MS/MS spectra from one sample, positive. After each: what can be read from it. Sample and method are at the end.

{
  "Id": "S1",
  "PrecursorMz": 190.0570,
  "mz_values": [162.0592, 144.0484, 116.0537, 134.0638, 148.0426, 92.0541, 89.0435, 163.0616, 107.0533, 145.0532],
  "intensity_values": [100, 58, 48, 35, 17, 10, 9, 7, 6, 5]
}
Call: Likely aluminium adduct ion: AlC10H11O2+. Estimated probability 0.58. tR 2.9 min.

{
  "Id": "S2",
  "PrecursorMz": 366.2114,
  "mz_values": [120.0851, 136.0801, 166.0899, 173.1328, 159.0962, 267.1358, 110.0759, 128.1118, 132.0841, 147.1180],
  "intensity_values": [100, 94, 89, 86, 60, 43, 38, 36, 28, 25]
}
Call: Candidate ion formulas, none certain: C20H32NO3S+ (55% of fragment height). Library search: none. tR 3.3 min.

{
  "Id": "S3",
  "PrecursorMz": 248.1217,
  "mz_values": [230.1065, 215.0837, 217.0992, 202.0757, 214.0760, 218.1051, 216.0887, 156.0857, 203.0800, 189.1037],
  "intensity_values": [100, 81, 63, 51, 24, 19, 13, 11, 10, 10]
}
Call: Reads as metal adduct ion. Estimated probability 0.51. tR 2.7 min.

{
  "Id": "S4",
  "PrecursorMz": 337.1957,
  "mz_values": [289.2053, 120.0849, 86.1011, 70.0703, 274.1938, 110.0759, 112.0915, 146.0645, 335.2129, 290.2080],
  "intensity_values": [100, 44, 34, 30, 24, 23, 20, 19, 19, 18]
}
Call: Likely calcium adduct ion: CaC14H35NO3S+. Estimated probability 0.59. tR 3.2 min.

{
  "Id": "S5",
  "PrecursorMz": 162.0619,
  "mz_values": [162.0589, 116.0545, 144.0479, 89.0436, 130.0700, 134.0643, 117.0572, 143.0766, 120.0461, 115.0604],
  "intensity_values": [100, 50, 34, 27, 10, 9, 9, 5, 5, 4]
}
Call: Ion C6H12NO2S+, likely [M+H]+ of C6H11NO2S; structure open. Estimated probability 0.84. tR 3.5 min.
Annotated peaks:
- 162.0589 = precursor
- 144.0479 = C6H10NOS+ (H2O lost)
- 134.0643 = C5H12NOS+ (CO lost)
- 116.0545 = C5H10NS+ (CH2O2 lost)
- 89.0436 = C4H9S+ (C2H3NO2 lost)

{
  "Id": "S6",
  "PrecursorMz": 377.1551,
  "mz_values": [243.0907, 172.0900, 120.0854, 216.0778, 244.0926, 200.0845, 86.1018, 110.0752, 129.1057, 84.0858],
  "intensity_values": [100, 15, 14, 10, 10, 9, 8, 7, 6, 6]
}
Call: Candidate ion formulas, none certain: C19H25N2O4S+ (65% of fragment height). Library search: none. tR 3.3 min.

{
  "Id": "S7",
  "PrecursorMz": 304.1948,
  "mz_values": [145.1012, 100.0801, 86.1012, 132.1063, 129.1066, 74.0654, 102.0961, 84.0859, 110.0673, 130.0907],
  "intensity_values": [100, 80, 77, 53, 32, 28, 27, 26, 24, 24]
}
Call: No confident formula. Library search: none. tR 2.6 min.

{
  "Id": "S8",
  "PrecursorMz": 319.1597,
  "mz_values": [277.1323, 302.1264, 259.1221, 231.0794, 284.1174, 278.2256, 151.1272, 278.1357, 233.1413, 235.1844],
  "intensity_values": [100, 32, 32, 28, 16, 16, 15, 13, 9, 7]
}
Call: Reads as metal adduct ion. Estimated probability 0.55. tR 3.0 min.

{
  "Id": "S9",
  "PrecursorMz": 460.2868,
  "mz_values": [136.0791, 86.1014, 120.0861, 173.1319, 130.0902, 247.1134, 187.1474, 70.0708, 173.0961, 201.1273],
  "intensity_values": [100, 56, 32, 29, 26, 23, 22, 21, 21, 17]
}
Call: Tentative composition C21H39N4O7+. What was isolated is the M+1 isotope of that ion. tR 3.4 min.

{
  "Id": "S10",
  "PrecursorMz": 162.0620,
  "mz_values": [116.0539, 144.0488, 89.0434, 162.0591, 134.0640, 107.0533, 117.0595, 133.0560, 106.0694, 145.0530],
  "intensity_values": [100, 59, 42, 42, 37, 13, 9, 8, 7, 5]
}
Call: Ion C6H12NO2S+, likely [M+H]+ of C6H11NO2S; structure open. Estimated probability 0.83. tR 2.9 min.
Annotated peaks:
- 162.0591 = precursor
- 144.0488 = C6H10NOS+ (H2O lost)
- 134.0640 = C5H12NOS+ (CO lost)
- 116.0539 = C5H10NS+ (CH2O2 lost)
- 107.0533 = C4H11OS+ (C2HNO lost)
- 106.0694 = C4H12NS+ (C2O2 lost)
- 89.0434 = C4H9S+ (C2H3NO2 lost)

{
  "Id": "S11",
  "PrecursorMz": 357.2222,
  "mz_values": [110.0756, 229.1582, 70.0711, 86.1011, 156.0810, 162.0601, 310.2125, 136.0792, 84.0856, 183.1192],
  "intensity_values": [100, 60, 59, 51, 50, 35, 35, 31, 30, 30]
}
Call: No confident formula. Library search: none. tR 3.0 min.

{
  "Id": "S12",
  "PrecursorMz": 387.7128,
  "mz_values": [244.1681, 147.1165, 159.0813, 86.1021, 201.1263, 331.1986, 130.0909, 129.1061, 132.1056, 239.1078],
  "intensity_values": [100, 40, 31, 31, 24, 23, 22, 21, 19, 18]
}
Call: No confident formula. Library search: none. tR 2.7 min.

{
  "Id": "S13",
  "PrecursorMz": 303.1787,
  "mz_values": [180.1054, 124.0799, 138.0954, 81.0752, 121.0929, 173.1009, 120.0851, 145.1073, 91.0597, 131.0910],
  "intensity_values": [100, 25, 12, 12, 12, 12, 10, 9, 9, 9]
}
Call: Tentative composition C11H23N6O4+. The call may need more than this one scan. Some main peaks are unassigned, so the spectrum may be mixed. tR 3.9 min.

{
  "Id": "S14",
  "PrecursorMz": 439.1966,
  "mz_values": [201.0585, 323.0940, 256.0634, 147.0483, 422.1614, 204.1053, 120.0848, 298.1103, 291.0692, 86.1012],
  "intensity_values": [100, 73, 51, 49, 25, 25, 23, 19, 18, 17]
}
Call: Likely calcium adduct ion: CaC16H35N2O9+. Estimated probability 0.51. tR 3.6 min.

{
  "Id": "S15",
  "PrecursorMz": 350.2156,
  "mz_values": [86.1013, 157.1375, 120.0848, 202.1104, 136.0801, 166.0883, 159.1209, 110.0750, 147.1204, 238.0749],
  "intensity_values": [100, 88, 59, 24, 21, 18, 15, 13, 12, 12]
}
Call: Tentative composition C20H32NO2S+. A better scan would help confirm this. Some main peaks are unassigned, so the spectrum may be mixed. tR 3.6 min.

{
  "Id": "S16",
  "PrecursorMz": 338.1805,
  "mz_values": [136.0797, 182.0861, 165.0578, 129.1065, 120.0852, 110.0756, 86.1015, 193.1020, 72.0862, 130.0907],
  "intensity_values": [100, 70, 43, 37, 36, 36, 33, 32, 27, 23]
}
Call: Candidate ion formulas, none certain: C18H28NO3S+ (50% of fragment height). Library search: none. tR 2.8 min.

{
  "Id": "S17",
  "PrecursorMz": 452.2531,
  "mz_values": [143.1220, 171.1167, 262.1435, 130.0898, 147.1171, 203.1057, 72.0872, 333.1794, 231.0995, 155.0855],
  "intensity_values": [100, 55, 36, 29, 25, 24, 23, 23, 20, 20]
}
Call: Tentative composition C20H38NO10+. The call may need more than this one scan. tR 2.8 min.

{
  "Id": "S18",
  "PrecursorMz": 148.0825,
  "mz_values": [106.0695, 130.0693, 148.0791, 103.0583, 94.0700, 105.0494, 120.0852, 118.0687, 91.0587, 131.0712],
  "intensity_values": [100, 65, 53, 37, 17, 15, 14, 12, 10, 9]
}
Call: Ion C6H14NOS+, likely [M+H]+ of C6H13NOS; structure open. Estimated probability 0.83. tR 3.7 min.
Annotated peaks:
- 148.0791 = precursor
- 130.0693 = C6H12NS+ (H2O lost)
- 120.0852 = C5H14NS+ (CO lost)
- 118.0687 = C5H12NS+ (CH2O lost)
- 106.0695 = C4H12NS+ (C2H2O lost)
- 103.0583 = C5H11S+ (CH3NO lost)
- 91.0587 = C4H11S+ (C2H3NO lost)

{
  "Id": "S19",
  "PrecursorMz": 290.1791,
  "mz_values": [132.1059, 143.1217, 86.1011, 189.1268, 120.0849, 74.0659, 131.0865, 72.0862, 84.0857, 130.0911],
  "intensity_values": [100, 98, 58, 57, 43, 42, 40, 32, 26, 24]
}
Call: No confident formula. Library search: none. tR 2.6 min.

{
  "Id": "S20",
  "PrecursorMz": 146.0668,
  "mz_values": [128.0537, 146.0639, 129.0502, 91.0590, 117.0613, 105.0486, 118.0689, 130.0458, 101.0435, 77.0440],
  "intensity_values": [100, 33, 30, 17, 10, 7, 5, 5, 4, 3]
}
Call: Ion C6H12NOS+, likely [M+H]+ of C6H11NOS; structure open. Estimated probability 0.88. tR 3.2 min.
Annotated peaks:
- 146.0639 = precursor
- 128.0537 = C6H10NS+ (H2O lost)
- 118.0689 = C5H12NS+ (CO lost)
- 91.0590 = C4H11S+ (C2HNO lost)

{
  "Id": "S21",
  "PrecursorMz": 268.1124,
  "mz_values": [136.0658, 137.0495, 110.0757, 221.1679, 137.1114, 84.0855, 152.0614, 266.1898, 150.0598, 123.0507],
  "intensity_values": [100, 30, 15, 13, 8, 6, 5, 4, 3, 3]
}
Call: Candidate ion formulas, none certain: C12H18N3O2S+ (51% of fragment height). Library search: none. tR 0.8 min.

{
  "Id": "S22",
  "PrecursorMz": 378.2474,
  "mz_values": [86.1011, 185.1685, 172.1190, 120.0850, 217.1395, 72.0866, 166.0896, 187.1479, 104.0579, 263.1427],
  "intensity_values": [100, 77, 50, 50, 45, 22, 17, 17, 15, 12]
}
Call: No confident formula. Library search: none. tR 3.7 min.

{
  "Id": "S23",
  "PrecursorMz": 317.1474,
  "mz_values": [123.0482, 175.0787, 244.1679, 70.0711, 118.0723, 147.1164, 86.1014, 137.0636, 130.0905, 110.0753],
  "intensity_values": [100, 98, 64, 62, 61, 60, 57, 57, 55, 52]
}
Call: Tentative composition C15H22N2NaO4+. This ion alone may not settle the call. Some main peaks are unassigned, so the spectrum may be mixed. tR 3.3 min.

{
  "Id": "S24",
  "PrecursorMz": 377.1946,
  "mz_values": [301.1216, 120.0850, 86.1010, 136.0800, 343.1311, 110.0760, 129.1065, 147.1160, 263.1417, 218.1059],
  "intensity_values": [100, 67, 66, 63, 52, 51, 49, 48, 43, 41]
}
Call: Tentative composition C16H29N2O8+. A better scan would help confirm this. Some main peaks are unassigned, so the spectrum may be mixed. tR 3.1 min.

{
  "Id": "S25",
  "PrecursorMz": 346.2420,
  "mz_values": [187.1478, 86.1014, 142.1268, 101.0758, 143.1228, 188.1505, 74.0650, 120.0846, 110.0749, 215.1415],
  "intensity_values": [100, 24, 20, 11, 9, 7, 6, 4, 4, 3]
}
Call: Tentative composition C21H32NO3+. A better scan would help confirm this. Estimated probability 0.69. tR 3.4 min.
Annotated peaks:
- 187.1478 = C14H19+

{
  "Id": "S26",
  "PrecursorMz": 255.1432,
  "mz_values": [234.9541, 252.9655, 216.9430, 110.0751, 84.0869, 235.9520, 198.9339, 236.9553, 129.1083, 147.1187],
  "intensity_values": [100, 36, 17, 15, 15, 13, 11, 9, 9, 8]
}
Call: No confident formula. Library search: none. tR 1.5 min.

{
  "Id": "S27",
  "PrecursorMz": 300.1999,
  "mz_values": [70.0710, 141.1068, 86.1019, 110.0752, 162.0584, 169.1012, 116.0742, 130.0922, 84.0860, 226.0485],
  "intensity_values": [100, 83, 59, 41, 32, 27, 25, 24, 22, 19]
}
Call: No confident formula. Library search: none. tR 2.9 min.

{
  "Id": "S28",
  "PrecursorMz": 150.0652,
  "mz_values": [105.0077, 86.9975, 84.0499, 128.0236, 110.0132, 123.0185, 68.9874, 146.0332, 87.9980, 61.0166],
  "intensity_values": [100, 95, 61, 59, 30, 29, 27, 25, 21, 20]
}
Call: Neutral losses: C2H7N to 105.0077. No confident formula. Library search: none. tR 0.4 min.

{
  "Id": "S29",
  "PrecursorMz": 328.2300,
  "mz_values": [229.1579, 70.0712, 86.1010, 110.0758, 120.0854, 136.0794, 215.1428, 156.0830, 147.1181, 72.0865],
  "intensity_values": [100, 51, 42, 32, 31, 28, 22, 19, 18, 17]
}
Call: Tentative composition C21H30NO2+. The call may need more than this one scan. Some main peaks are unassigned, so the spectrum may be mixed. tR 3.2 min.

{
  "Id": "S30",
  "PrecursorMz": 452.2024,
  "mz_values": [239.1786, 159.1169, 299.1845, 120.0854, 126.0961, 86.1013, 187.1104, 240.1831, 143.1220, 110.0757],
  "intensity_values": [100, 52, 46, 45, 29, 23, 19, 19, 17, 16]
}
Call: Candidate ion formulas, none certain: C25H30N3O3S+ (77% of fragment height). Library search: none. tR 3.6 min.

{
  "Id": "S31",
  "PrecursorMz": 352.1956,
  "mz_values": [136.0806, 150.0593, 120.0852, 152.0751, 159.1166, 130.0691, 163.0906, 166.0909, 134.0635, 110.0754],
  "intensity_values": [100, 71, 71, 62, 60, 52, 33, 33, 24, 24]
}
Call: Candidate ion formulas, none certain: C19H30NO3S+ (57% of fragment height). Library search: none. tR 3.3 min.

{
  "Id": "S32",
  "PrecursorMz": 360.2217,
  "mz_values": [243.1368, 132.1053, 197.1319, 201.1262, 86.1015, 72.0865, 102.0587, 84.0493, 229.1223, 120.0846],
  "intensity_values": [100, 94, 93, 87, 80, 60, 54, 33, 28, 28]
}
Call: Tentative composition C21H30NO4+. The call may need more than this one scan. Some main peaks are unassigned, so the spectrum may be mixed. tR 3.2 min.

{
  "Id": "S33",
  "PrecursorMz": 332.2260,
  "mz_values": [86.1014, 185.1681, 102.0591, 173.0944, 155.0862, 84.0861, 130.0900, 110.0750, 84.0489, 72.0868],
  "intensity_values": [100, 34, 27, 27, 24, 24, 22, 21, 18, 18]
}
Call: No confident formula. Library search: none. tR 2.6 min.

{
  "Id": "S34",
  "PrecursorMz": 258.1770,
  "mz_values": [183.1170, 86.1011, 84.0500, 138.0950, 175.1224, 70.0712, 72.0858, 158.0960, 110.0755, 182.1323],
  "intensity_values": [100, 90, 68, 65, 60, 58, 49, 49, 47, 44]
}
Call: No confident formula. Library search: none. tR 2.7 min.

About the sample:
Species: Mus musculus
Instrument: impact
Material: feces
Treatment: uninfected control
Latitude and longitude as deposited: 32.84 N, 117.26 W
Time: day 90 post-infection
Infection phase: post
Health: healthy
Method: LC-MS C18 positive ESI, maXis Impact
Extract: 50% methanol
Accession: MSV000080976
